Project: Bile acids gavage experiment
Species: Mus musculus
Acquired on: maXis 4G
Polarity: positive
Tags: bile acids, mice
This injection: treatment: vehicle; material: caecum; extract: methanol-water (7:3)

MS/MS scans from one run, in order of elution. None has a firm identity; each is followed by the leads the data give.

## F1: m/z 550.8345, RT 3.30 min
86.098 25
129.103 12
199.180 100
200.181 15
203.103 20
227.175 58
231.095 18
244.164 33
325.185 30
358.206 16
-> By mass alone: 129.103 C6H13N2O+. No confident formula. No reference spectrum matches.

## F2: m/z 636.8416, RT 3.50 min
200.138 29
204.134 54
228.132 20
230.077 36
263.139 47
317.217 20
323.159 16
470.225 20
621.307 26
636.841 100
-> No confident formula. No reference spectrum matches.

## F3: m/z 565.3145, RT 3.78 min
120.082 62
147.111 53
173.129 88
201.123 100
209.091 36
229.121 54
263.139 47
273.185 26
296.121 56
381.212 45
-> By mass alone: 120.082 C8H10N+. No confident formula. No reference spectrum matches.

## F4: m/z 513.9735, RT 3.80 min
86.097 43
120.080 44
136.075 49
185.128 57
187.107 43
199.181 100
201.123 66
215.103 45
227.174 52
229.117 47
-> By mass alone: 120.080 C8H10N+, 86.097 C5H12N+. No confident formula. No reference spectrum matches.

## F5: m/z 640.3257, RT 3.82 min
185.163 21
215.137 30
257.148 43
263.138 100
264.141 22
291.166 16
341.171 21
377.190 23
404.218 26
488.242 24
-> No confident formula. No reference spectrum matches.

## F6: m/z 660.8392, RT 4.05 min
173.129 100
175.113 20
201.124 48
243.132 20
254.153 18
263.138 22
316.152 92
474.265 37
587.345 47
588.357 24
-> No confident formula. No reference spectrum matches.

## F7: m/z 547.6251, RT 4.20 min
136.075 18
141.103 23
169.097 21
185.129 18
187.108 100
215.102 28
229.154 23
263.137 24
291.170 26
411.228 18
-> No confident formula. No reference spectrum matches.

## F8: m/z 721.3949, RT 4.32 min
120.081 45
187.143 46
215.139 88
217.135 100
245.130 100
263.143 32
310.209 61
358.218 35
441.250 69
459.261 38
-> By mass alone: 120.081 C8H10N+. No confident formula. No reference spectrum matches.

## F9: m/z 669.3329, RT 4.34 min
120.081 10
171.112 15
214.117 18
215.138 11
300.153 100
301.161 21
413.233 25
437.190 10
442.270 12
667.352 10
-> By mass alone: 120.081 C8H10N+. No confident formula. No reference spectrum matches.

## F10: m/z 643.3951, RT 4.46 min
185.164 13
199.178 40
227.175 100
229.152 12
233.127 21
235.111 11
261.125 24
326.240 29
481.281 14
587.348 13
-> No confident formula. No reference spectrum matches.

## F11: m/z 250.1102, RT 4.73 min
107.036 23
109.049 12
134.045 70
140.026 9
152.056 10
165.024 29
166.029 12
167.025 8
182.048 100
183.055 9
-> Neutral losses: C5H8 to 182.048. By mass alone: 109.049 C3H9O4+. Formula candidates: C10H20NO4S+, score 0.21. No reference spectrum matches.

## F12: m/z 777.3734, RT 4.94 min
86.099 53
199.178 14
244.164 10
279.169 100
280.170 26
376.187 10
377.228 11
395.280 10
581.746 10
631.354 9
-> No confident formula. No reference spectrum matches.

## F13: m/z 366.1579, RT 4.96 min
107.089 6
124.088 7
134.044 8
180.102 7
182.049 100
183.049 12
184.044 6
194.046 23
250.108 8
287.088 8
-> Best ion formula, uncertain: C16H24N5O3S+.
Chance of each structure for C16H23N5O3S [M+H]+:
  CSc1nc(NCC=C(C)C)c2ncn(C3OC(CO)CC3O)c2n1 (in silico): 0.11
  none of these: 0.89
Peaks:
  250.108 C14H12N5+ (loss of C2H12O3S)
  184.044 C8H10NO2S+ (loss of C8H14N4O)
  182.049 C6H8N5S+ (loss of C10H16O3)
  180.102 C10H14NO2+ (loss of C6H10N4OS)

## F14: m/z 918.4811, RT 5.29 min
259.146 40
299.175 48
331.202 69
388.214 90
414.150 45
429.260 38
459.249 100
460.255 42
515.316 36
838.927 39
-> No confident formula. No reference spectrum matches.

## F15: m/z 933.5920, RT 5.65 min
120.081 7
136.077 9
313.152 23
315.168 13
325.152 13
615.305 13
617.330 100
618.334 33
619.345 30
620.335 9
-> By mass alone: 136.077 C8H10NO+, 120.081 C8H10N+. No confident formula. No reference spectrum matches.

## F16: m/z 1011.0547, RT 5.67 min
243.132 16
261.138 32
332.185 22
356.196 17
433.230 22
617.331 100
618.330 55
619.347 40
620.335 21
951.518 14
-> No confident formula. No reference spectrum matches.

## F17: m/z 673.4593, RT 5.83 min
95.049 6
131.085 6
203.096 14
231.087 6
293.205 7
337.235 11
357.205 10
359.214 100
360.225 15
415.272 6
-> By mass alone: 131.085 C10H11+. No confident formula. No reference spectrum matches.

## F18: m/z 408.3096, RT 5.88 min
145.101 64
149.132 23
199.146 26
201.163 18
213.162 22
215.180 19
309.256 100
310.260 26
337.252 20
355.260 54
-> Composition C24H42NO4+; not identified further. This scan alone may not settle the call.

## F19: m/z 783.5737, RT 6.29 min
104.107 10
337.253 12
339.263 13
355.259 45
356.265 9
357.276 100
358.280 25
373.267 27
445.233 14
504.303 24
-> Best ion formula, uncertain: C48H79O8+. This scan alone may not settle the call. Some main peaks are unassigned, so the spectrum may be mixed.

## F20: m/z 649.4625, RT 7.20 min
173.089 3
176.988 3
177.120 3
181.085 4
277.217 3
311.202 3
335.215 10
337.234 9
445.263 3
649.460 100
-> No confident formula. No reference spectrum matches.

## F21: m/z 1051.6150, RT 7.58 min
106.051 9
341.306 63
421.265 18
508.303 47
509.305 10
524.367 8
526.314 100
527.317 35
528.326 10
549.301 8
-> Best ion formula, uncertain: C48H97N2O18P2+. This scan alone may not settle the call. Some main peaks are unassigned, so the spectrum may be mixed.

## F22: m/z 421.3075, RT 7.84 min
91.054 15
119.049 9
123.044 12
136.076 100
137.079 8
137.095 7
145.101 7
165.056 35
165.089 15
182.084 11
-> By mass alone: 145.101 C11H13+, 91.054 C7H7+. No confident formula. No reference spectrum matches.

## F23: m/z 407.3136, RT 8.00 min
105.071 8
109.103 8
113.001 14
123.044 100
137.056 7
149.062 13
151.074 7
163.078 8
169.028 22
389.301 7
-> By mass alone: 123.044 C7H7O2+, 105.071 C8H9+. No confident formula. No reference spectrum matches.

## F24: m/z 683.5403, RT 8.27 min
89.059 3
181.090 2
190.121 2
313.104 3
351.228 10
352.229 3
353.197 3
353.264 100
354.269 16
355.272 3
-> Composition C38H76NaO8+; not identified further.

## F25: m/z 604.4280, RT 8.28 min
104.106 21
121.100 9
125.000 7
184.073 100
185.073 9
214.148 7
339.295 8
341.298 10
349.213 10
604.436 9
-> Likely the lipid LPC 24:2 or its isomer PC O-24:2 (C32H62NO7P, [M+H]+).
Peaks:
  604.436 precursor
  184.073 C5H15NO4P+
  125.000 C2H6O4P+

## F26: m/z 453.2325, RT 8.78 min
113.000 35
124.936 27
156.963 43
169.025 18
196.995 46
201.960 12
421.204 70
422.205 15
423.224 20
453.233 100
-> Best ion formula, uncertain: C31H34OP+. May be an in-source fragment. Some main peaks are unassigned, so the spectrum may be mixed.

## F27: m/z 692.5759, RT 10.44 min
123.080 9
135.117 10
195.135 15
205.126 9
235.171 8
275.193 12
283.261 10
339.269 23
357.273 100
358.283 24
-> By mass alone: 135.117 C10H15+. No confident formula. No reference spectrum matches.

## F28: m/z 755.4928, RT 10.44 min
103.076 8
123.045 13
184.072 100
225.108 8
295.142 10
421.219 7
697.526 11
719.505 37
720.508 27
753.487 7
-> By mass alone: 123.045 C7H7O2+, 103.076 C5H11O2+. No confident formula. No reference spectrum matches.

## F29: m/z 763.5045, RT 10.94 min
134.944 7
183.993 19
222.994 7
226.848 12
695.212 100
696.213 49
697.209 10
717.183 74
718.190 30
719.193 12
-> Best ion formula, uncertain: C42H71N2O10+. Some main peaks are unassigned, so the spectrum may be mixed.
